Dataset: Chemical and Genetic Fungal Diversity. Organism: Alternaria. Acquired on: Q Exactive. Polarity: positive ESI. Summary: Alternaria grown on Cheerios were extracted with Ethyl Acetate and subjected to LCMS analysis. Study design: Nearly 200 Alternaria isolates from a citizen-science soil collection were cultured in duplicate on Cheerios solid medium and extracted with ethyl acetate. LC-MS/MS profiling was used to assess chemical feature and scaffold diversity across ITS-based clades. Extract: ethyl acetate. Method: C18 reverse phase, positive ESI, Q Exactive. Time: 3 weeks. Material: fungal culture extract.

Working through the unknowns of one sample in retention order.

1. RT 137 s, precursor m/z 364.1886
81.070:5[C6H9+] 120.058:100[C5H11ClN+] 123.117:15[C9H15+] 145.050:4[C6H9O4+] 151.073:6 165.088:5 195.099:8 319.154:7 364.188:18[C17H31ClNO5+ (precursor)]
Result: C17H31ClNO5+; most likely C17H30ClNO5 as [M+H]+. No structure assigned.
Possible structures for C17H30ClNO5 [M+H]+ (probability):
  CC1(C)CC(OC(=O)CCC(=O)OCCO)CC(C)(C)N1CCCl (in silico) (0.18)
  something else (0.82)

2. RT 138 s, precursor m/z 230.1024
56.965:7 57.034:6[C3H5O+] 57.070:8[C4H9+] 67.054:10[C5H7+] 69.070:5[C5H9+] 74.024:7[C2H4NO2+] 81.070:8[C6H9+] 83.049:4[C5H7O+] 83.086:5[C6H11+] 85.065:4[C5H9O+] 86.097:9[C5H12N+] 93.070:6[C7H9+] 95.086:9[C7H11+] 97.065:5[C6H9O+] 101.060:4[C5H9O2+] 105.070:4[C8H9+] 109.101:15[C8H13+] 125.023:17[C6H5O3+] 128.107:4[C7H14NO+] 130.086:23[C6H12NO2+] 141.091:29[C8H13O2+ (C2H3NO3 lost)] 147.117:6 149.107:6 151.074:5 156.044:5 156.102:5[C8H14NO2+ (C2H2O3 lost)] 165.049:4 169.995:100 170.081:6[C8H12NO3+ (C2H4O2 lost)] 170.118:7 170.998:4 173.117:5 184.097:14[C9H14NO3+ (CH2O2 lost)] 194.080:7[C10H12NO3+ (2 H2O lost)] 212.091:12[C10H14NO4+ (H2O lost)] 212.128:6
Result: Best ion formula, uncertain: C10H16NO5+.

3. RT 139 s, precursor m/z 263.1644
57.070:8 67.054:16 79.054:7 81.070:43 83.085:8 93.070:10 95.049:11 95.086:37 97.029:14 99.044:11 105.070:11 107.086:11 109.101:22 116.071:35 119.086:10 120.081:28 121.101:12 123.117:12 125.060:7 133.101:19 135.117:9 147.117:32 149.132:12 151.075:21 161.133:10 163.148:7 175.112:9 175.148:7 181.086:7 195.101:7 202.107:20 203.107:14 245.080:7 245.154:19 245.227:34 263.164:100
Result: Mass differences fit H2O to 245.154, C5H8 to 195.101. Small ions: 163.148 C12H19+, 161.133 C12H17+, 149.132 C11H17+, 147.117 C11H15+, 135.117 C10H15+, 133.101 C10H13+, 125.060 C7H9O2+, 123.117 C9H15+, 121.101 C9H13+, 119.086 C9H11+, 109.101 C8H13+, 107.086 C8H11+, 105.070 C8H9+, 99.044 C5H7O2+, 97.029 C5H5O2+, 95.086 C7H11+, 95.049 C6H7O+, 93.070 C7H9+, 83.085 C6H11+, 81.070 C6H9+, 79.054 C6H7+, 67.054 C5H7+, 57.070 C4H9+.

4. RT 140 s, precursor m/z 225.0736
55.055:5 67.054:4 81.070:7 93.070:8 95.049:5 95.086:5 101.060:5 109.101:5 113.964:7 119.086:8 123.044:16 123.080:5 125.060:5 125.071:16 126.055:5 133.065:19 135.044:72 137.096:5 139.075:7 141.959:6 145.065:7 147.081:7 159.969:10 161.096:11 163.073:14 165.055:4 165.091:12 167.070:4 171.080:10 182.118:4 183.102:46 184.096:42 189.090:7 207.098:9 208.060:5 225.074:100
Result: Best ion formula, uncertain: C9H14NaO5+. This scan alone may not settle the call.

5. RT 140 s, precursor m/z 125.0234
55.055:4 69.034:23[C4H5O+ (C2O2 lost)] 79.018:91[C5H3O+ (CH2O2 lost)] 79.054:16 80.049:6 81.034:4[C5H5O+ (CO2 lost)] 81.070:9 83.049:8 84.960:21 96.045:4 97.028:72[C5H5O2+ (CO lost)] 97.065:16 102.970:5 107.049:4 108.044:5 125.023:100[C6H5O3+ (precursor)]
Result: C6H5O3+; most likely C6H4O3 as [M+H]+. No structure assigned.
Possible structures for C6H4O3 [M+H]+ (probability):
  2,5-Furandicarboxaldehyde, O=Cc1ccc(C=O)o1 (0.05)
  6-oxopyran-3-carbaldehyde, O=Cc1ccc(=O)oc1 (0.04)
  2-(5-oxofuran-2-ylidene)acetaldehyde, O=CC=C1C=CC(=O)O1 (0.04)
  7,8-dioxabicyclo[4.2.0]octa-1,3,5-trien-2-ol, Oc1cccc2ooc12 (0.03)
  something else (0.84)

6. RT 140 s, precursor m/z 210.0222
81.034:3[C5H5O+] 81.070:3 83.049:3 93.070:3 95.086:3 107.086:3 109.065:4 123.044:10[C7H7O2+ (C2HNOS lost)] 133.101:3 135.044:9[C8H7O2+ (CHNOS lost)] 137.060:6 149.023:34[C8H5O3+ (CH3NS lost)] 149.060:3 149.096:3 150.027:6 151.039:7[C8H7O3+ (CHNS lost)] 151.074:3 151.087:4 154.050:6 163.075:3 164.016:44[C8H6NOS+ (CH2O2 lost)] 164.070:6 165.055:4 167.071:4 167.998:4 168.065:9 169.050:3 179.118:7 182.027:17[C8H8NO2S+ (CO lost)] 182.081:8 191.069:4 192.012:66[C9H6NO2S+ (H2O lost)] 192.064:3 193.015:4 193.121:3 210.022:100[C9H8NO3S+ (precursor)]
Result: C9H8NO3S+; most likely C9H7NO3S as [M+H]+. No structure assigned.

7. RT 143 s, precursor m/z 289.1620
90.977:6 113.060:7[C6H9O2+] 114.063:6 139.073:8 151.073:42 163.073:67 165.088:75 177.089:7[C7H9N6+] 181.083:9 195.099:100[C7H11N6O+ (C3H10O3 lost)] 196.103:4 207.099:4[C8H11N6O+ (C2H10O3 lost)] 225.110:23[C8H13N6O2+ (C2H8O2 lost)] 227.125:6[C8H15N6O2+ (C2H6O2 lost)] 239.125:11[C9H15N6O2+ (CH6O2 lost)] 257.136:9[C9H17N6O3+ (CH4O lost)] 271.060:9
Result: Tentatively COCNc1nc(NCOC)nc(N(CO)COC)n1 or a related isomer (C10H20N6O4, [M+H]+). Class: Organooxygen compounds.
Possible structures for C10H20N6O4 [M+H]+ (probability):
  COCNc1nc(NCOC)nc(N(CO)COC)n1 (0.33)
  COCN(CO)c1nc(N)nc(N(COC)COC)n1 (0.23)
  something else (0.44)

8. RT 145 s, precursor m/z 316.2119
62.060:6[C2H8NO+] 81.070:6[C6H9+] 102.091:100[C5H12NO+] 115.039:5[C5H7O3+] 116.107:10[C6H14NO+] 123.117:27[C9H15+] 128.107:4[C7H14NO+] 216.123:10[C10H18NO4+] 316.212:80[C16H30NO5+ (precursor)]
Result: Tentatively COC(=O)CCC(=O)OCCN1C(C)(C)CC(O)CC1(C)C or a related isomer (C16H29NO5, [M+H]+). Class: Fatty Acyls.
Possible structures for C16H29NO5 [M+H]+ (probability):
  COC(=O)CCC(=O)OCCN1C(C)(C)CC(O)CC1(C)C (0.21)
  C=C(CC(=O)OC)OOCCN1C(C)(C)CC(O)CC1(C)C (0.06)
  COC(=O)CCC(=O)OCCN1C(C)(C)CCC(O)C1(C)C (0.05)
  COC(=O)CCC(=O)OC1CC(C)(C)N(CCO)C(C)(C)C1 (in silico) (0.03)
  something else (0.65)

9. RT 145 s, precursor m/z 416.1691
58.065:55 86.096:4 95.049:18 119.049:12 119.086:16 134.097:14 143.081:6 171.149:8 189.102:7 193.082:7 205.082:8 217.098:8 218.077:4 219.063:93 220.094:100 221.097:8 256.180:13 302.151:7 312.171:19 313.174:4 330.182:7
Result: Small ions: 171.149 C9H19N2O+, 143.081 C6H11N2O2+, 134.097 C9H12N+, 119.086 C9H11+, 95.049 C6H7O+, 58.065 C3H8N+.

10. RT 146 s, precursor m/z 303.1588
67.054:6[C5H7+] 72.081:38 81.070:5[C6H9+] 93.070:5[C7H9+] 95.049:27[C6H7O+] 102.091:14 107.086:5[C8H11+] 113.060:100[C6H9O2+] 123.117:5[C9H15+] 125.060:23[C7H9O2+] 130.065:4 139.075:10[C8H11O2+] 144.081:4 159.092:14 163.075:7[C10H11O2+] 163.112:5[C11H15O+] 165.055:5[C9H9O3+] 181.050:10[C9H9O4+] 181.086:8[C10H13O3+] 188.071:37 191.070:18[C11H11O3+] 202.107:6 205.098:28 235.096:6[C13H15O4+ (C5H8 lost)] 248.104:13[C14H16O4+•] 287.139:10 303.160:58[C18H23O4+ (precursor)]
Result: C18H23O4+; most likely C18H22O4 as [M+H]+. No structure assigned. This scan alone may not settle the call.
Possible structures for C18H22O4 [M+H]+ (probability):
  Solanapyrone A, COc1cc(C2C(C)C=CC3CCCCC32)oc(=O)c1C=O (0.14)
  prosolanapyrone III, CC=CC=CCCCCC=Cc1cc(OC)c(C=O)c(=O)o1 (0.09)
  C=C1CCC(=C(C)C)CC1CC1=C(O)C(=O)C(OC)=CC1=O (0.03)
  something else (0.74)

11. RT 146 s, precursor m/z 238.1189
153.091:9[C9H13O2+ (C2H3N3O lost)] 181.086:5[C10H13O3+ (CH3N3 lost)] 192.115:4 196.096:5[C10H14NO3+ (CH2N2 lost)] 197.081:15 198.113:100[C10H16NO3+ (CN2 lost)] 220.108:28[C11H14N3O2+ (H2O lost)] 238.120:20[C11H16N3O3+ (precursor)]
Result: Best ion formula, uncertain: C11H16N3O3+. This scan alone may not settle the call.

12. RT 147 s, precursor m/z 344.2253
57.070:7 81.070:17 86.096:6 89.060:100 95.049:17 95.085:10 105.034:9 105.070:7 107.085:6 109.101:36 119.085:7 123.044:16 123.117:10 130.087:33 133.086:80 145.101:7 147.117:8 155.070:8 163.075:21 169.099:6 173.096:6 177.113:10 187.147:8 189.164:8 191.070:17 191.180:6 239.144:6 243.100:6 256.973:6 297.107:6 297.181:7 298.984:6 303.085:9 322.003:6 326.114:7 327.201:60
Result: Small ions: 155.070 C8H11O3+, 133.086 C6H13O3+, 130.087 C6H12NO2+, 123.117 C9H15+, 123.044 C7H7O2+, 119.085 C9H11+, 109.101 C8H13+, 107.085 C8H11+, 105.070 C8H9+, 95.085 C7H11+, 95.049 C6H7O+, 89.060 C4H9O2+, 86.096 C5H12N+, 81.070 C6H9+, 57.070 C4H9+. Possible markers: 133.086 (polyethylene glycol unit), 89.060 (polyethylene glycol unit).

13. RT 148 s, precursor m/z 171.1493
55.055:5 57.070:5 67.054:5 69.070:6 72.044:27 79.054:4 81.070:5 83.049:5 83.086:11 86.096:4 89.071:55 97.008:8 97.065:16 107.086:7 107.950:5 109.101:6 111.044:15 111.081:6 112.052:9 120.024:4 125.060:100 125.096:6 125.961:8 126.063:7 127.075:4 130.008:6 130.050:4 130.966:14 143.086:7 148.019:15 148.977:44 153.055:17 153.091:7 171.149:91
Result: Ion formula C9H19N2O+; adduct and structure open. This scan alone may not settle the call.

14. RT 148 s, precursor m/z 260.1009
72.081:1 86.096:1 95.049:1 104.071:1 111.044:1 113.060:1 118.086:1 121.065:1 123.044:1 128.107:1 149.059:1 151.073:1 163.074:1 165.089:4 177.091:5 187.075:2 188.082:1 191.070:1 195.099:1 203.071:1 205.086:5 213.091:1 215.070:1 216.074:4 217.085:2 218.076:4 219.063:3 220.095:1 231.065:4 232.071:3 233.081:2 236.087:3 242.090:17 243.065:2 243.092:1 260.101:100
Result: Mass differences fit H2O to 242.090, C2H4 to 232.071. Small ions: 128.107 C7H14NO+, 123.044 C7H7O2+, 121.065 C8H9O+, 118.086 C5H12NO2+, 113.060 C6H9O2+, 111.044 C6H7O2+, 104.071 C4H10NO2+, 95.049 C6H7O+, 86.096 C5H12N+, 72.081 C4H10N+.

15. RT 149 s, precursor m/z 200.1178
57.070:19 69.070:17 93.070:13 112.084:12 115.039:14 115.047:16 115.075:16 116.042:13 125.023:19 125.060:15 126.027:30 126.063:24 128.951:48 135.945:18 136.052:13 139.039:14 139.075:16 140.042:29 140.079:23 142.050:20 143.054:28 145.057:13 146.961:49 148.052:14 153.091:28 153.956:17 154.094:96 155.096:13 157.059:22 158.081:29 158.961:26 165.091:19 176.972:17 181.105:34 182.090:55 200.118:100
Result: Small ions: 93.070 C7H9+, 69.070 C5H9+, 57.070 C4H9+.

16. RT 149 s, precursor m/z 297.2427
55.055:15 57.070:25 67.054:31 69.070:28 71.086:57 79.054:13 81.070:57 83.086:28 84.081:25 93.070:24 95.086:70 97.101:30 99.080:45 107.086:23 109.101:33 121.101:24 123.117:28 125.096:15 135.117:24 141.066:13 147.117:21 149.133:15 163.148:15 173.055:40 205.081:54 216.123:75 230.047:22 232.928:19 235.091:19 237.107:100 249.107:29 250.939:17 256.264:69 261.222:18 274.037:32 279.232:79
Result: Mass differences fit H2O to 279.232, 2 H2O to 261.222. Small ions: 163.148 C12H19+, 149.133 C11H17+, 135.117 C10H15+, 125.096 C8H13O+, 123.117 C9H15+, 121.101 C9H13+, 109.101 C8H13+, 107.086 C8H11+, 99.080 C6H11O+, 97.101 C7H13+, 95.086 C7H11+, 93.070 C7H9+, 84.081 C5H10N+, 83.086 C6H11+, 81.070 C6H9+, 79.054 C6H7+, 71.086 C5H11+, 69.070 C5H9+, 67.054 C5H7+, 57.070 C4H9+, 55.055 C4H7+. Possible markers: 84.081 (lysine or pipecolate immonium).
